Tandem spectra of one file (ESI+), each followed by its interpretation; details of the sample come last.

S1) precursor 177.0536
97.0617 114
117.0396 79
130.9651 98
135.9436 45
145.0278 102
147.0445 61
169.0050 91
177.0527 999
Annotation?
Ion formula C10H9O3+; adduct and structure open. A better scan would help confirm this. Elutes at 183 s.

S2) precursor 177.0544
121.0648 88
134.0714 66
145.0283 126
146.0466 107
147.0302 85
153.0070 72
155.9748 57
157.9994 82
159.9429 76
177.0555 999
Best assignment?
C10H9O3+; most likely C10H8O3 as [M+H]+. No structure assigned. Elutes at 187 s.

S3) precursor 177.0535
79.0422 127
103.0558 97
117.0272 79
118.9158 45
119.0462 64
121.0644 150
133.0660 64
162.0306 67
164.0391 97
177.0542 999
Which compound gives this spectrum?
C10H9O3+; most likely C10H8O3 as [M+H]+. No structure assigned. Elutes at 190 s.

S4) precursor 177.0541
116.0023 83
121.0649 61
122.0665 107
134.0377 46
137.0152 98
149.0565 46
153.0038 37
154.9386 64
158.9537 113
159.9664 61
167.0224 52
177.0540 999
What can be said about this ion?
Ion formula probably C10H9O3+. Elutes at 190 s.

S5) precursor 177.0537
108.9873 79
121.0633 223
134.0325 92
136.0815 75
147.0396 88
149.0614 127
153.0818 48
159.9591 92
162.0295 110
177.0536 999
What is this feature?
C10H9O3+; most likely C10H8O3 as [M+H]+. No structure assigned. Elutes at 191 s.

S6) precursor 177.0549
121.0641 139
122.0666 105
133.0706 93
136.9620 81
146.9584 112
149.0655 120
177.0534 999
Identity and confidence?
Ion formula probably C10H9O3+. Elutes at 201 s.

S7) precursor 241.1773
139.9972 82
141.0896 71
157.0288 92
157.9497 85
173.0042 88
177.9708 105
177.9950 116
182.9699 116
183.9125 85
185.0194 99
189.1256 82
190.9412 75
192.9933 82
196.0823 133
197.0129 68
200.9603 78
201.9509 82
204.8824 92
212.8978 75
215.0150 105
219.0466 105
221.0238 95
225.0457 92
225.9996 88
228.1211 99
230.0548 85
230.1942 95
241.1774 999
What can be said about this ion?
Ion formula C12H26NaO3+; adduct and structure open. Another ion of the same compound would help confirm this. Elutes at 220 s.

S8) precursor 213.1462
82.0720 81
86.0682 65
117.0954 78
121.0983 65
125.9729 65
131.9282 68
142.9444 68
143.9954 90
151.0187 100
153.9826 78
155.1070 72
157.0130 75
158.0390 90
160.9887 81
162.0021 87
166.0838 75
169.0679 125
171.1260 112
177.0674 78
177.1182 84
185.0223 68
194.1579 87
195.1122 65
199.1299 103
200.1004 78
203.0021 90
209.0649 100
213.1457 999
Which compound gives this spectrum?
Ion formula probably C10H22NaO3+. Another ion of the same compound would help confirm this. Elutes at 225 s.

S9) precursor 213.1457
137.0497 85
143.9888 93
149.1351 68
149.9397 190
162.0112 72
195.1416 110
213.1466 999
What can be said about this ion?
Ion formula C10H22NaO3+; adduct and structure open. Another ion of the same compound would help confirm this. Elutes at 235 s.

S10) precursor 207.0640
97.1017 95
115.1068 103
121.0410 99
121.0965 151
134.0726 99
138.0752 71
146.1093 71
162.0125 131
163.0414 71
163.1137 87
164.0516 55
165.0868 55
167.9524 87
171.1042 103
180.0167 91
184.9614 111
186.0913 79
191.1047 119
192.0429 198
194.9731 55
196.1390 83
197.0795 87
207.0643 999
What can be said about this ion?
Ion formula C11H11O4+; adduct and structure open. A better scan would help confirm this. Elutes at 241 s.

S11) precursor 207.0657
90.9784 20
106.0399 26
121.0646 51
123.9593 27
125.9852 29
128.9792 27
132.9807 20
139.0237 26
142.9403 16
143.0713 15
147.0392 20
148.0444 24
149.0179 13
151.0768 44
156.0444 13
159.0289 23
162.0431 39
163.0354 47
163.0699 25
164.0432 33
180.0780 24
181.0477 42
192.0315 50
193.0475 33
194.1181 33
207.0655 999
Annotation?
Ion formula probably C11H11O4+. Elutes at 243 s.

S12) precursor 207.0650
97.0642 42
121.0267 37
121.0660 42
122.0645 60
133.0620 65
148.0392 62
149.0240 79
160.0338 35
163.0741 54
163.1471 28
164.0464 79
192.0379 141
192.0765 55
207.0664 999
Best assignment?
Ion formula C11H11O4+; adduct and structure open. Elutes at 245 s.

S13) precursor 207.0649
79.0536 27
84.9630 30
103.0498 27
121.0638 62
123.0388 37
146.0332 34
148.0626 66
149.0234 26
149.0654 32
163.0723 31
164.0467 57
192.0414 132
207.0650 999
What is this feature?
C11H11O4+; most likely C11H10O4 as [M+H]+. No structure assigned. (p = 0.83). Elutes at 247 s.
Possible structures for C11H10O4 [M+H]+ (probability): 7-hydroxy-5-methoxy-3-methylchromen-2-one, COc1cc(O)cc2oc(=O)c(C)cc12: 5% | 4-hydroxy-7-methoxy-6-methylchromen-2-one, COc1cc2oc(=O)cc(O)c2cc1C: 4% | Eugenin, COc1cc(O)c2c(=O)cc(C)oc2c1: 4% | other: 87%
Peaks: 79.0536 C6H7+ | 121.0638 C8H9O+ | 149.0234 C8H5O3+ | 207.0650 C11H11O4+ (precursor)

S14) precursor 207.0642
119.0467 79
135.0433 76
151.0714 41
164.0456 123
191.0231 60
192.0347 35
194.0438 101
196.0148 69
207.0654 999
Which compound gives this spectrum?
Ion formula C11H11O4+; adduct and structure open. A better scan would help confirm this. Elutes at 252 s.

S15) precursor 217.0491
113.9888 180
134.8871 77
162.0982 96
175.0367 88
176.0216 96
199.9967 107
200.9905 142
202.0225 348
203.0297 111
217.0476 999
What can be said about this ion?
Ion formula probably C12H9O4+. Elutes at 253 s.

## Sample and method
Species: Citrus medica
Instrument: maXis 4G
Preparation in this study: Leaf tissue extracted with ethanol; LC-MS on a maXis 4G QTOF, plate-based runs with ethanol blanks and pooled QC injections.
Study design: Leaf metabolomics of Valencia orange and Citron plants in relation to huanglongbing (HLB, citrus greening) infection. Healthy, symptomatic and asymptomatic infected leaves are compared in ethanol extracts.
Strain: Citron
Material: leaf
Extract: ethanol
Data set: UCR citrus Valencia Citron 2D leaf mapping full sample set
